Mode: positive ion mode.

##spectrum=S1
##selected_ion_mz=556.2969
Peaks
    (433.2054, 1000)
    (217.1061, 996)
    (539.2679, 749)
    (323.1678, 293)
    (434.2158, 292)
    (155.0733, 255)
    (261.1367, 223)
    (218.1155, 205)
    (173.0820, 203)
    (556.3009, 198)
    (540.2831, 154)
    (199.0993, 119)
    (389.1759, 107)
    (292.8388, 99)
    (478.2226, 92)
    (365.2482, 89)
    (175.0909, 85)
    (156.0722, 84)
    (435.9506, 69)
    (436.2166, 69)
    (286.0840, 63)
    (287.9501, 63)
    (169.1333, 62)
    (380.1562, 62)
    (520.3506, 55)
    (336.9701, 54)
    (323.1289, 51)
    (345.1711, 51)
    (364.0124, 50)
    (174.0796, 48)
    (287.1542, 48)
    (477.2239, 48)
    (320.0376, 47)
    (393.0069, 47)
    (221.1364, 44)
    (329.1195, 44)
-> Composition C24H46NO13+; not identified further. Likely class: Carboxylic acids and derivatives. RT = 3.7 min.
Annotated peaks: 556.3009 = C24H46NO13+ precursor; 539.2679 = C24H43O13+ loss of NH3; 436.2166 = C19H34NO10+; 434.2158 = C20H34O10+•; 380.1562 = C15H26NO10+; 323.1678 = C14H27O8+; 261.1367 = C15H19NO3+•; 217.1061 = C10H17O5+; 199.0993 = C13H13NO+•; 173.0820 = C8H13O4+; 155.0733 = C11H9N+•

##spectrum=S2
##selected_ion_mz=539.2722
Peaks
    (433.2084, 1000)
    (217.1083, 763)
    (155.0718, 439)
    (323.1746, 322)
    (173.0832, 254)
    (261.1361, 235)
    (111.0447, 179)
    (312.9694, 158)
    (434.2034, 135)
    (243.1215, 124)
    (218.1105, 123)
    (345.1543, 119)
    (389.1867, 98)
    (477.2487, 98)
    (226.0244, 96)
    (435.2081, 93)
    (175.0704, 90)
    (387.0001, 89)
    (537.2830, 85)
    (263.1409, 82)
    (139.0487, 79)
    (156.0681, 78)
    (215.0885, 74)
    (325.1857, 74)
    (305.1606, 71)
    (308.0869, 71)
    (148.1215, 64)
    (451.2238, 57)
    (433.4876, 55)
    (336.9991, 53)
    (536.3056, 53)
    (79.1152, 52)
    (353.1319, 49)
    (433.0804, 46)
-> Ion C24H43O13+, likely [M+H]+ of C24H42O13; structure open. A better scan would help confirm this. RT = 3.7 min.
Annotated peaks: 435.2081 = C16H35O13+; 433.2084 = C20H33O10+; 345.1543 = C16H25O8+; 325.1857 = C14H29O8+; 305.1606 = C14H25O7+; 243.1215 = C12H19O5+; 217.1083 = C10H17O5+; 111.0447 = C6H7O2+

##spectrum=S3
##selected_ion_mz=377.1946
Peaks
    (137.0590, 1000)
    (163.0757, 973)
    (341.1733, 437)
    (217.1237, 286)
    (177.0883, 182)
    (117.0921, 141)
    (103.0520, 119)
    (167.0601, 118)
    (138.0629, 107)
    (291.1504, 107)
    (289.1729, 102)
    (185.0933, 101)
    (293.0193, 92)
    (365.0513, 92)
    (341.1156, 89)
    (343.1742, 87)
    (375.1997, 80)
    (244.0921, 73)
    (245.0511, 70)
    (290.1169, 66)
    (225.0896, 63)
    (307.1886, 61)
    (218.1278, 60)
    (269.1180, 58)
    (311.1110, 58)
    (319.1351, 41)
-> Ion C21H29O6+, likely [M+H]+ of C21H28O6; structure open. RT = 3.8 min.
Ranked candidates for C21H28O6 [M+H]+: Octahydrocurcumin, COc1cc(CCC(O)CC(O)CCc2ccc(O)c(OC)c2)ccc1O: 0.15; COc1cc(CCC(O)CC(O)CCc2ccc(O)c(CO)c2)ccc1O: 0.05; 2,3-bis[(4-hydroxy-3-methoxyphenyl)methyl]pentane-1,5-diol, COc1cc(CC(CO)C(CCO)Cc2ccc(O)c(OC)c2)ccc1O: 0.05; something else: 0.75
Annotated peaks: 341.1733 = C21H25O4+ loss of 2 H2O; 307.1886 = C18H27O4+ loss of C3H2O2; 217.1237 = C14H17O2+; 163.0757 = C10H11O2+; 137.0590 = C8H9O2+; 117.0921 = C6H13O2+

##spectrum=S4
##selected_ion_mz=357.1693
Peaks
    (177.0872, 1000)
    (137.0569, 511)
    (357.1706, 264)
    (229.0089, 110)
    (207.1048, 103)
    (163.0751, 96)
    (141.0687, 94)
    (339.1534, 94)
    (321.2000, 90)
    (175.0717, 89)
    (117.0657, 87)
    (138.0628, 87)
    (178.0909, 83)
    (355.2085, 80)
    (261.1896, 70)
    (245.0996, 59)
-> Composition C21H25O5+; not identified further. Some main peaks are unassigned, so the spectrum may be mixed. RT = 3.9 min

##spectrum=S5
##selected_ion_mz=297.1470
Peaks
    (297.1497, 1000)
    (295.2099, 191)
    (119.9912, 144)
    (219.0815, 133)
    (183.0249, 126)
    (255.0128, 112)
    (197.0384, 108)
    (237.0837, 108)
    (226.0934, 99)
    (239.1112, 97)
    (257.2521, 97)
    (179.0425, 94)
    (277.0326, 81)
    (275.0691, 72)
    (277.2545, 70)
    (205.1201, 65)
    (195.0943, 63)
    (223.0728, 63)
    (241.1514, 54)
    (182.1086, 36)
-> Composition C19H21O3+; not identified further. A better scan would help confirm this. RT = 4.0 min

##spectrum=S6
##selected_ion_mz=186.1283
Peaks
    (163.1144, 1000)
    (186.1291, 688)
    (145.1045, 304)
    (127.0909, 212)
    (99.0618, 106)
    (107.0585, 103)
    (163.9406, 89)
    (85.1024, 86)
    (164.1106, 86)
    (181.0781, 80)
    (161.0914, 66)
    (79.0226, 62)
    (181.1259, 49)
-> By mass alone: 85.1024 C6H13+. Formula: undetermined. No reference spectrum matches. RT = 4.0 min

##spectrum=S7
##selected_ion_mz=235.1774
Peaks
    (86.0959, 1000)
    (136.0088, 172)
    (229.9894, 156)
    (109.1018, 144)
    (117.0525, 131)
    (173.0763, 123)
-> By mass alone: 109.1018 C8H13+, 86.0959 C5H12N+. Possible markers: 86.0959 (leucine or isoleucine immonium). Formula: undetermined. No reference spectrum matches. RT = 4.1 min

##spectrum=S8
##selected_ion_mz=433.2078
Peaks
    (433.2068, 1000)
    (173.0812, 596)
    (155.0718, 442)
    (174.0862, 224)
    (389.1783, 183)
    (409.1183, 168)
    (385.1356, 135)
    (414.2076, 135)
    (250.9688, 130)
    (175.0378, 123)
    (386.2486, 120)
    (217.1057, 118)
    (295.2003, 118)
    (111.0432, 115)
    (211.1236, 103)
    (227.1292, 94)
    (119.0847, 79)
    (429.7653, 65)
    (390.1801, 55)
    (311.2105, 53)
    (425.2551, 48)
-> Tentative composition C20H33O10+. A better scan would help confirm this. RT = 4.2 min

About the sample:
Species: Homo sapiens
Mass spectrometer: maXis
Preparation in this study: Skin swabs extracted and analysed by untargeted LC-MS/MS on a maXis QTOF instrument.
Sample: material: skin swab; clinical group: psoriasis
Study: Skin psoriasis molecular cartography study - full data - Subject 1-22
